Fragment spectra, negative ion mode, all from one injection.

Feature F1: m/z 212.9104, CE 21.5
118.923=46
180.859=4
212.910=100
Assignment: Reads as inorganic or metal-containing ion. Confidence 0.80. Eluted at 968 s.

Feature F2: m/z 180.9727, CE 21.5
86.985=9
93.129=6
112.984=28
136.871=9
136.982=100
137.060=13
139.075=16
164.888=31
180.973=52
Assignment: Reads as inorganic or metal-containing ion. Confidence 0.80. The spectrum may be mixed. Eluted at 968 s.

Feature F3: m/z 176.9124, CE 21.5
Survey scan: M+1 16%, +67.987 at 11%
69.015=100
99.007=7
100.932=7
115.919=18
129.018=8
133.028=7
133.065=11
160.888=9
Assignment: Reads as inorganic or metal-containing ion. This scan alone may not settle the call. Confidence 0.78. Eluted at 968 s.

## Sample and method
Organism: Solanum lycopersicum
MS platform: Thermo Q Exactive Plus Orbitrap
Preparation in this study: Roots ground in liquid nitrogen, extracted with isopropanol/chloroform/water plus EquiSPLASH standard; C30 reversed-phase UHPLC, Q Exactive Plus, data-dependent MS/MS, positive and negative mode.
This injection: extract: isopropanol/chloroform/methanol lipid extraction; material: roots; strain: Moneymaker; treatment: control (no waterlogging); method: C30 reversed phase, negative mode
Title: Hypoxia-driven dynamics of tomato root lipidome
